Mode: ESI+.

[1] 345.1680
[151.1269,42]; [309.6773,45]; [327.1582,113] C18H24NaO4+; [345.1678,1000] C18H26NaO5+ (precursor)
Best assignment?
Likely formula C18H26O5 ([M+Na]+, ion C18H26NaO5+). Retention 4.4 min.
Possible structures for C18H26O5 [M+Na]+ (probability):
- Zeranol, CC1CCCC(O)CCCCCc2cc(O)cc(O)c2C(=O)O1 (0.44)
- other (0.56)

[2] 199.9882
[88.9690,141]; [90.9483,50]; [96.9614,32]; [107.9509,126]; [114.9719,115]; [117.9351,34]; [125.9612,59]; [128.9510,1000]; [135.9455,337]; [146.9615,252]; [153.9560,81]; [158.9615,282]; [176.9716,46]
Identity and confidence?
Likely inorganic or metal-containing ion. Retention 3.7 min.

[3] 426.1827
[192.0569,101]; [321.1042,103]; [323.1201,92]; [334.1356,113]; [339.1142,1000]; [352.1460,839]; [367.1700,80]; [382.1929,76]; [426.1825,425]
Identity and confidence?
Best ion formula, uncertain: C19H30NaO9+. The selected precursor is its M+1 isotope peak. Retention 4.2 min.

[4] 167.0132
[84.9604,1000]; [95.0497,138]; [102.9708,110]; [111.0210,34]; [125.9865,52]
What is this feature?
Likely inorganic or metal-containing ion. Retention 4.2 min.

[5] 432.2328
[95.0610,83] C5H7N2+; [113.0175,47] C4H5N2S+; [127.0328,109] C5H7N2S+; [187.0325,74] C10H7N2S+; [189.0483,44] C10H9N2S+; [203.0646,53] C11H11N2S+; [235.1156,45] C14H19OS+; [244.1702,75] C16H22NO+; [301.1386,50] C17H21N2OS+; [301.1740,63] C18H25N2S+; [311.1580,892] C19H23N2S+; [329.1685,1000] C19H25N2OS+; [355.1480,773] C20H23N2O2S+; [388.2422,868] C22H34N3OS+
What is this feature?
Best ion formula, uncertain: C23H34N3O3S+. A better scan would help confirm this. Retention 4.6 min.

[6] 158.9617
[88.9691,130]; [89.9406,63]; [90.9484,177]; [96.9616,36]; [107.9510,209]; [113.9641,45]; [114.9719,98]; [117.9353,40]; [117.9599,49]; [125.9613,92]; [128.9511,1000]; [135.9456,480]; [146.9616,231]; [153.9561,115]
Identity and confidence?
Likely inorganic or metal-containing ion. Retention 3.2 min.

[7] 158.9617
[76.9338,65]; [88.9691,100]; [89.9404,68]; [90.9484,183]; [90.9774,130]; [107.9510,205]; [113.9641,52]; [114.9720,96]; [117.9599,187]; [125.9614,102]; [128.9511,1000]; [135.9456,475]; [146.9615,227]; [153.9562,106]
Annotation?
Likely inorganic or metal-containing ion. Retention 4.6 min.

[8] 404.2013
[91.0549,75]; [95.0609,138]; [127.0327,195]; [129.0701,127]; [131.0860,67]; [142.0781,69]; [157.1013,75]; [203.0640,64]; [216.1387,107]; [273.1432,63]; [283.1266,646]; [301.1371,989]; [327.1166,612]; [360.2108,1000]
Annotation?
Ranked ion formulas (unconfirmed): C21H30N3O3S+ 0.28. Retention 4.2 min.

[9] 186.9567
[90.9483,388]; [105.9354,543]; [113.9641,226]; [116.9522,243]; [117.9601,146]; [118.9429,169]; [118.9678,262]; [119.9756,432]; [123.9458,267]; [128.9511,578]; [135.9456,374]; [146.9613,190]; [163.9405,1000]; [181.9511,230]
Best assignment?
Likely inorganic or metal-containing ion. Retention 3.4 min.

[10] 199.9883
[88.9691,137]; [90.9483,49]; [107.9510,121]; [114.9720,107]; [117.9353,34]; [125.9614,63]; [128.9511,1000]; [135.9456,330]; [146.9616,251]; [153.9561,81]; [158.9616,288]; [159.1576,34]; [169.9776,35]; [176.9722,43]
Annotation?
Likely inorganic or metal-containing ion. Retention 4.8 min.

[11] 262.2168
[90.9773,118]; [109.0528,17]; [122.0602,26] C7H8NO+; [192.1385,495] C12H18NO+; [262.2169,1000] C17H28NO+ (precursor)
What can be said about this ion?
Best ion formula, uncertain: C17H28NO+. Retention 4.3 min.

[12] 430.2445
[81.0707,71] C6H9+; [84.0816,50] C5H10N+ tetrahydropyridinium (piperidine type); [99.0446,75] C5H7O2+; [102.0919,93] C5H12NO+; [115.0396,94] C5H7O3+; [123.1174,218] C9H15+; [159.0654,287] C7H11O4+; [216.1234,1000] C10H18NO4+; [216.1443,51]; [309.6855,31]; [309.7186,45]; [430.2438,302] C21H36NO8+ (precursor)
Identity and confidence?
[M+H]+ of C21H35NO8, probably COC(=O)CCC(=O)OCCN1C(C)(C)CC(OC(=O)CCC(=O)OC)CC1(C)C. Likely class: Carboxylic acids and derivatives. Retention 3.2 min.
Possible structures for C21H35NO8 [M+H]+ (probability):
- COC(=O)CCC(=O)OCCN1C(C)(C)CC(OC(=O)CCC(=O)OC)CC1(C)C (0.77)
- other (0.23)

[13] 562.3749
[86.0970,43] C5H12N+; [104.1075,1000] C5H14NO+; [132.1022,193] C6H14NO2+; [562.3745,682] C32H52NO7+ (precursor)
What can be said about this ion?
[M+H]+ of C32H51NO7; a weak lead is LDGCC 22:6, CCC=CCC=CCC=CCC=CCC=CCC=CCCC(=O)OCC(O)COC(OCC[N+](C)(C)C)C(=O)[O-] or something close to it. Retention 5.2 min.
Possible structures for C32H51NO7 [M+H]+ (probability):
- LDGCC 22:6, CCC=CCC=CCC=CCC=CCC=CCC=CCCC(=O)OCC(O)COC(OCC[N+](C)(C)C)C(=O)[O-] (0.67)
- CCC=CCC=CCC=CCC=CCC=CCC=CCCC(=O)OC(CO)COC(OCC[N+](C)(C)C)C(=O)[O-] (in silico) (0.03)
- other (0.30)

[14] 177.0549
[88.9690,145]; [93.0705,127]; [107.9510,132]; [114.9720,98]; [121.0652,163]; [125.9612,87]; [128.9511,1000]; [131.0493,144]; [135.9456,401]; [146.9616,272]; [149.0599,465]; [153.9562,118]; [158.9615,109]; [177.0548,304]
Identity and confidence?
Best ion formula, uncertain: C10H9O3+. Some main peaks are unassigned, so the spectrum may be mixed. Retention 2.8 min.

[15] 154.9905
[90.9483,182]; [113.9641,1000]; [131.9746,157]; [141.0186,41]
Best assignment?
Reads as iron adduct ion (FeC4H7N2O+). Retention 3.5 min.

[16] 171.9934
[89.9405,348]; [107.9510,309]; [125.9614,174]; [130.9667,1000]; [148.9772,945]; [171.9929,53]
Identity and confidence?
Likely inorganic or metal-containing ion. Retention 3.4 min.

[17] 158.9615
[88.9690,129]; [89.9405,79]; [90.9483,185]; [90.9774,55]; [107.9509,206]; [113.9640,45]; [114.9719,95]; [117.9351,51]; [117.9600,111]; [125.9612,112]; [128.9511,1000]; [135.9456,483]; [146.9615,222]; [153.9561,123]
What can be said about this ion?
Likely inorganic or metal-containing ion. Retention 4.0 min.

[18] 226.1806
[81.0706,366] C6H9+; [83.0862,286] C6H11+; [95.0862,276] C7H11+; [107.0860,217] C8H11+; [114.9567,312]; [116.9724,197]; [117.9801,395]; [121.1014,212] C9H13+; [143.9593,208]; [161.9698,397]; [163.1483,399] C12H19+; [180.1750,944] C12H22N+; [208.1699,211] C13H22NO+; [226.1803,1000] C13H24NO2+ (precursor)
Which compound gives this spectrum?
Best ion formula, uncertain: C13H24NO2+. Retention 4.3 min.
Possible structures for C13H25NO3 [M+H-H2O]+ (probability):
- 13-amino-13-oxotridecanoic acid, NC(=O)CCCCCCCCCCCC(=O)O (in silico) (0.11)
- other (0.89)

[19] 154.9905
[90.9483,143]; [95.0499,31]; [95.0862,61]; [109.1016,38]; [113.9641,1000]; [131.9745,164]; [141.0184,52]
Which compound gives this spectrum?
Reads as iron adduct ion (FeC4H7N2O+). Retention 4.3 min.

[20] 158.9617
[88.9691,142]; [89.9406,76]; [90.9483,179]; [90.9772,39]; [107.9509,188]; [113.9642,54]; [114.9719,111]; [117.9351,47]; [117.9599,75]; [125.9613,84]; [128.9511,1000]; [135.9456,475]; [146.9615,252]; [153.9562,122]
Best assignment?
Likely inorganic or metal-containing ion. Retention 3.7 min.

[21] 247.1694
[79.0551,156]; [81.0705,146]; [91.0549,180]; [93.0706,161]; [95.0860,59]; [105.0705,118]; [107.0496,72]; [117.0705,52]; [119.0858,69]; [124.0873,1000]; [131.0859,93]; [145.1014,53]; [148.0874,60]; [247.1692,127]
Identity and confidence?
The ion is C16H23O2+. Retention 4.4 min.

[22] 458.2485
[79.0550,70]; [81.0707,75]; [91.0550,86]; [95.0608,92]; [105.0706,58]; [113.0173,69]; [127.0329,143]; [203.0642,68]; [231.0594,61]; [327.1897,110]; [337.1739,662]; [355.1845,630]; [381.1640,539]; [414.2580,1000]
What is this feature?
Ranked ion formulas (unconfirmed): C25H36N3O3S+ 0.27. Retention 4.8 min.

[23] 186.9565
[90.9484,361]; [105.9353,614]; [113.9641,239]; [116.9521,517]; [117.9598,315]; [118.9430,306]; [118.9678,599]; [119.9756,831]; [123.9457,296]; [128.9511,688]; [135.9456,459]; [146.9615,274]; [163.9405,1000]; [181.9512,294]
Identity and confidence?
Likely inorganic or metal-containing ion. Retention 4.1 min.

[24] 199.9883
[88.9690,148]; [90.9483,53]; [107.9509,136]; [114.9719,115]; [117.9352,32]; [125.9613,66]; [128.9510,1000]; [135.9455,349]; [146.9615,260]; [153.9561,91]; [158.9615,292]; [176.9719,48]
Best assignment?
Likely inorganic or metal-containing ion. Retention 4.2 min.

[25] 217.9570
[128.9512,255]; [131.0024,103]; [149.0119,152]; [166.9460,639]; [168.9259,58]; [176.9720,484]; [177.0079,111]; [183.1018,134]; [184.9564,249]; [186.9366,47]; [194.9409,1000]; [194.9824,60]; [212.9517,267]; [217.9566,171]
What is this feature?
Likely inorganic or metal-containing ion. Retention 2.8 min.

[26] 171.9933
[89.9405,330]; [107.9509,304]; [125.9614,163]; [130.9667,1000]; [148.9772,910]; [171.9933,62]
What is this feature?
Likely inorganic or metal-containing ion. Retention 4.3 min.

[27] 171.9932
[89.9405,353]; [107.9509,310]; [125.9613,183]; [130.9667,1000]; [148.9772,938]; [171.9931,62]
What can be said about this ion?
Likely inorganic or metal-containing ion. Retention 3.8 min.

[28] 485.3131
[79.0548,21] C6H7+; [81.0708,17] C6H9+; [84.0267,12]; [91.0548,24] C7H7+; [93.0701,14] C7H9+; [105.0705,23] C8H9+; [131.0858,16] C10H11+; [135.1342,12]; [222.1242,23] C11H16N3O2+; [226.1074,25] C11H16NO4+; [425.2797,170]; [426.2648,314] C26H36NO4+; [468.2875,26] C27H38N3O4+; [485.3125,1000] C27H41N4O4+ (precursor)
Which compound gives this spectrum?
Best ion formula, uncertain: C27H41N4O4+. Retention 4.3 min.

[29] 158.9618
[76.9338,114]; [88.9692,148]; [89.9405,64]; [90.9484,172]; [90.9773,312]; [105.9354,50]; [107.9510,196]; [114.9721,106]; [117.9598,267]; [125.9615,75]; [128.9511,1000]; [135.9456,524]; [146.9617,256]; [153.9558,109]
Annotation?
Likely inorganic or metal-containing ion. Retention 5.3 min.

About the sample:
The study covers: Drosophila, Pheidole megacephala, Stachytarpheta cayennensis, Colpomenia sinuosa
Acquired on: Q Exactive
Latitude and longitude as deposited: 21.64 N, 158.07 W
Method: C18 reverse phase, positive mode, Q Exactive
Material: insect
Extract: methanol-water (4:1)
Data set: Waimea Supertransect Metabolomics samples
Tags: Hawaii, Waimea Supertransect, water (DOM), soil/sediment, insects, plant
